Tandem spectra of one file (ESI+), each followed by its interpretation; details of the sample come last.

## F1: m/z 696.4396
87.0446	59 <C4H7O2+>
89.0602	517 <C4H9O2+>
131.0714	46 <C6H11O3+>
133.0867	999 <C6H13O3+>
134.0906	88
175.0977	69 <C8H15O4+>
177.1138	458 <C8H17O4+>
178.1157	40
180.1036	269 <C10H14NO2+>
221.1396	90 <C10H21O5+>
263.0822	34
265.1682	41
305.1894	106 <C22H25O+>
309.1935	43
395.2042	35
415.1603	41
489.1818	35
511.2233	111 <C18H39O16+>
513.2388	35
679.4146	226 <C30H63O16+ (NH3 lost)>
680.4160	67
696.4407	138 <C30H66NO16+ precursor>
What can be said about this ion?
Ion formula probably C30H66NO16+. Likely class: Organooxygen compounds. It comes off at 213 s.

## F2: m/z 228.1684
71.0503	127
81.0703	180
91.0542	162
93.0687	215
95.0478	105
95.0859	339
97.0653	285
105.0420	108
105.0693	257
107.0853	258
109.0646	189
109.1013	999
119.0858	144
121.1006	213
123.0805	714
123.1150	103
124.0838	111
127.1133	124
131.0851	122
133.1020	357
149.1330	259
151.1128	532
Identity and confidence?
Not annotated. It comes off at 201 s.

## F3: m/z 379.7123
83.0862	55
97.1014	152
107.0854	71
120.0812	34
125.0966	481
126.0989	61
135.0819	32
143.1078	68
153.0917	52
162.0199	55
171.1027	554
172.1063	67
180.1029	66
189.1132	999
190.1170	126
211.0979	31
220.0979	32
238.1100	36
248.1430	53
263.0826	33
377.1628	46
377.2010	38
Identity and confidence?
By mass alone: 97.1014 C7H13+, 83.0862 C6H11+. It comes off at 211 s.

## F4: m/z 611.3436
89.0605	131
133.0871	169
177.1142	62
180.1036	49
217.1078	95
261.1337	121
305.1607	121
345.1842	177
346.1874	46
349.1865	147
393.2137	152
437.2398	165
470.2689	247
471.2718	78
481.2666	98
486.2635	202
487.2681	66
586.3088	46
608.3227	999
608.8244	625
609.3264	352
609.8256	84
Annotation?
Ion formula probably C33H47N4O7+. This scan alone may not settle the call. It comes off at 226 s.

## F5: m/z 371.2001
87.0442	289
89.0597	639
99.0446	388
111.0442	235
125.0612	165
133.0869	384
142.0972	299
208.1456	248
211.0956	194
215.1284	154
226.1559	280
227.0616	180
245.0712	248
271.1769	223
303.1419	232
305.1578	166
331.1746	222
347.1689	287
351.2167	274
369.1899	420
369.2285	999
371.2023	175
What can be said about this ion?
By mass alone: 125.0612 C7H9O2+, 89.0597 C4H9O2+, 87.0442 C4H7O2+. Often a marker: 89.0597 (polyethylene glycol unit); isomers are possible. It comes off at 210 s.

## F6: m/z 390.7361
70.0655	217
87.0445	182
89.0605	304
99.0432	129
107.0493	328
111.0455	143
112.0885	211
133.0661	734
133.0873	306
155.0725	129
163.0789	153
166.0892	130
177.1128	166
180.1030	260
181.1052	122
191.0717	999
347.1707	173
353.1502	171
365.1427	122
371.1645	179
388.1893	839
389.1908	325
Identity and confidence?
By mass alone: 111.0455 C6H7O2+, 89.0605 C4H9O2+, 87.0445 C4H7O2+, 70.0655 C4H8N+. Often a marker: 89.0605 (polyethylene glycol unit), 70.0655 (proline immonium); isomers are possible. It comes off at 214 s.

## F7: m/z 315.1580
105.0337	452 <C7H5O+>
145.0189	60
149.0602	999 <C9H9O2+>
150.0639	79
161.0658	111
163.0290	118
174.0737	51
181.0406	88
183.0785	56 <C11H12NaO+>
189.0446	85
196.0874	80
205.0933	65
207.0547	228
218.1014	48
233.0710	150
251.0806	207
252.1956	65
270.2068	65
271.1330	68
277.0970	160
293.1455	189
315.1582	496
What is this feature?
Ion formula probably C17H24NaO4+. It comes off at 203 s.
Possible structures for C17H24O4 [M+Na]+ (probability): 2-octanoyloxyethyl benzoate, CCCCCCCC(=O)OCCOC(=O)c1ccccc1 (0.19) | 2-(2-ethylhexanoyloxy)ethyl benzoate, CCCCC(CC)C(=O)OCCOC(=O)c1ccccc1 (0.06) | other (0.75)

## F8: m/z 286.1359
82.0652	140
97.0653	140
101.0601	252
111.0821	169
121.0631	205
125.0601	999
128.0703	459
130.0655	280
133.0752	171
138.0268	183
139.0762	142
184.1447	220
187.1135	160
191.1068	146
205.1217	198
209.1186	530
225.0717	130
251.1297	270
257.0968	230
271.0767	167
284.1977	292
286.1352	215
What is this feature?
By mass alone: 130.0655 C9H8N+, 111.0821 C7H11O+. Often a marker: 130.0655 (indole methylene); isomers are possible. It comes off at 207 s.

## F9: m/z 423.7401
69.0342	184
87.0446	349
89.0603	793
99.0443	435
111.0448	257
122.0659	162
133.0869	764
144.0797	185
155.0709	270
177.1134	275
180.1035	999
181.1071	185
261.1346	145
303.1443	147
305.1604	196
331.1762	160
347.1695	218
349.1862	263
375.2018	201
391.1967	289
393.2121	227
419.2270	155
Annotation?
By mass alone: 89.0603 C4H9O2+, 87.0446 C4H7O2+. Often a marker: 89.0603 (polyethylene glycol unit); isomers are possible. It comes off at 217 s.

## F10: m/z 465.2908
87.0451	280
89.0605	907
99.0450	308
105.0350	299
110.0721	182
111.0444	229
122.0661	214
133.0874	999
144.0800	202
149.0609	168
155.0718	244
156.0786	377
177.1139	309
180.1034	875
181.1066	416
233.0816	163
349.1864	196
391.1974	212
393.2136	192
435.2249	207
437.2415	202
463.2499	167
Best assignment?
By mass alone: 89.0605 C4H9O2+, 87.0451 C4H7O2+. Often a marker: 89.0605 (polyethylene glycol unit); isomers are possible. It comes off at 224 s.

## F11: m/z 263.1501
79.0550	148 <C6H7+>
81.0699	171 <C6H9+>
83.0858	272 <C6H11+>
97.1012	719 <C7H13+>
107.0857	331 <C8H11+>
109.0676	91
109.1011	154 <C8H13+>
123.0806	314 <C8H11O+>
125.0963	999 <C8H13O+>
133.1012	176 <C10H13+>
135.0808	236 <C9H11O+>
149.1343	95
151.1126	370 <C10H15O+>
153.0924	118 <C9H13O2+>
171.1012	270 <C9H15O3+ (C3H8O3 lost)>
173.1325	86
189.1127	338 <C9H17O4+ (C3H6O2 lost)>
191.1438	110
209.1543	314
227.1284	288 <C12H19O4+ (2 H2O lost)>
245.1414	81
249.1472	124
Which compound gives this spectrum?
Probably MG 9:1;O2, C12H22O6, as [M+H]+. It comes off at 204 s.

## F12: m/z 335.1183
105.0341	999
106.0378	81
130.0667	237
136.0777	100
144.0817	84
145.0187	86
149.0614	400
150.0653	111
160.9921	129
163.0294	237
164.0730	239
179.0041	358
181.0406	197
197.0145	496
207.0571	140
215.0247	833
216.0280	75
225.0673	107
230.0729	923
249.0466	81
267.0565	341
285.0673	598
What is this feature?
Reads as metal adduct ion. It comes off at 224 s.

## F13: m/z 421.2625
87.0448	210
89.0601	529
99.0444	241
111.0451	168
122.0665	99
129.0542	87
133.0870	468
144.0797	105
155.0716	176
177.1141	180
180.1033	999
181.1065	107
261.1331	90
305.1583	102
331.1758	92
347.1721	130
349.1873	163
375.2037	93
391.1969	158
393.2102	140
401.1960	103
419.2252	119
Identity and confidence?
By mass alone: 89.0601 C4H9O2+, 87.0448 C4H7O2+. Often a marker: 89.0601 (polyethylene glycol unit); isomers are possible. It comes off at 217 s.

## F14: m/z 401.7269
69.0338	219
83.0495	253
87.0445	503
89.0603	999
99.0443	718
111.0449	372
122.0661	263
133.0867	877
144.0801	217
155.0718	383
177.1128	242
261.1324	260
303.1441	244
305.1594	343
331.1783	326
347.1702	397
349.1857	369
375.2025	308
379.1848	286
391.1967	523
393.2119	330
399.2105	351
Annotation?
By mass alone: 89.0603 C4H9O2+, 87.0445 C4H7O2+. Often a marker: 89.0603 (polyethylene glycol unit); isomers are possible. It comes off at 214 s.

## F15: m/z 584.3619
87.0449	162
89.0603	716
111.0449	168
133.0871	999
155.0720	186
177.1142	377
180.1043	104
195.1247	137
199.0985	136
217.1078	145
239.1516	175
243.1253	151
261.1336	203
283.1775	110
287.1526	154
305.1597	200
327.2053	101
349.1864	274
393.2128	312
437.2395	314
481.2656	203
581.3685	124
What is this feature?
By mass alone: 89.0603 C4H9O2+, 87.0449 C4H7O2+. Often a marker: 89.0603 (polyethylene glycol unit); isomers are possible. It comes off at 225 s.

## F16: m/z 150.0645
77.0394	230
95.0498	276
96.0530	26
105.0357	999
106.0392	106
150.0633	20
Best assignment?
Ion formula probably C7H8N3O+. This scan alone may not settle the call. Much of the strong signal is not assigned to this ion. It comes off at 222 s.

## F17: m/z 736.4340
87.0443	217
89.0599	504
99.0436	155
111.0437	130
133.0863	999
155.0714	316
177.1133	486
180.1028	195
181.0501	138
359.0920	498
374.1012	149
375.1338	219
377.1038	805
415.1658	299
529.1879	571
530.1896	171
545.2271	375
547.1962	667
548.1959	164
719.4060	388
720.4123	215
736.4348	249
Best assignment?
Neutral losses: NH3 to 719.4060. By mass alone: 89.0599 C4H9O2+, 87.0443 C4H7O2+. Often a marker: 89.0599 (polyethylene glycol unit); isomers are possible. It comes off at 211 s.

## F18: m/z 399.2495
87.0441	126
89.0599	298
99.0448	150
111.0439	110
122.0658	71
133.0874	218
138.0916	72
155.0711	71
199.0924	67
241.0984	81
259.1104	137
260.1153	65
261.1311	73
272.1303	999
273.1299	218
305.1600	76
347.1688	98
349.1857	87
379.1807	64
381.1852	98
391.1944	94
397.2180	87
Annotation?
By mass alone: 89.0599 C4H9O2+, 87.0441 C4H7O2+. Often a marker: 89.0599 (polyethylene glycol unit); isomers are possible. It comes off at 214 s.

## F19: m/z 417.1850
107.0498	503 <C7H7O+>
108.0543	41
130.0663	44 <C9H8N+>
146.0615	44 <C9H8NO+>
168.1034	89 <C9H14NO2+>
188.0724	113 <C11H10NO2+>
205.0994	39
234.0940	78
236.1092	662 <C16H14NO+>
237.1119	120
238.1239	36
249.1172	39
252.1047	87
294.1157	554
295.1191	126
306.1155	35
328.1363	36
340.1368	69
400.1582	168 <C25H22NO4+ (NH3 lost)>
401.1632	39
414.3408	999
415.3439	441
Identity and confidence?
C25H25N2O4+; most likely C25H24N2O4 as [M+H]+. No structure assigned. This scan alone may not settle the call. It comes off at 225 s.

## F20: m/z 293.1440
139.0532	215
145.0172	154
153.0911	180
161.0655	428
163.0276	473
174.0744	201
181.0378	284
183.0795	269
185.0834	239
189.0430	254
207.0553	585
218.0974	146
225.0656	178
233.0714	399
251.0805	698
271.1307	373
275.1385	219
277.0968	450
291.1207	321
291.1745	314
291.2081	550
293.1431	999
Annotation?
Unknown. It comes off at 198 s.

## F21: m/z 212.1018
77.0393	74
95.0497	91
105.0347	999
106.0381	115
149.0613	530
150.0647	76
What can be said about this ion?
Tentative formulas, best first: C9H14N3O3+ (score 0.33, explains 97%). It comes off at 222 s.

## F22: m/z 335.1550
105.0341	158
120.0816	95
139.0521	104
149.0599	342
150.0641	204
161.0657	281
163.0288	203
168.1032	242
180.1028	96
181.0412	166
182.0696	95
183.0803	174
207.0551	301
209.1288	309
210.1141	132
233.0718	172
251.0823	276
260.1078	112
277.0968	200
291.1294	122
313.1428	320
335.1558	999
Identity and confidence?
Unknown. It comes off at 201 s.

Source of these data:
Species: Homo sapiens
Mass spectrometer: impact
Study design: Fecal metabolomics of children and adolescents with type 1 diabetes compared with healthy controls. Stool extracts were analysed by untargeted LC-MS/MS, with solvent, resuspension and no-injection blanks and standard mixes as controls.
Method: C18 reverse phase, positive ESI, Bruker Maxis Impact
Material: feces
Extract: methanol-water (1:1)
Clinical group: type 1 diabetes
Dataset: SEED Grants - - Fecal
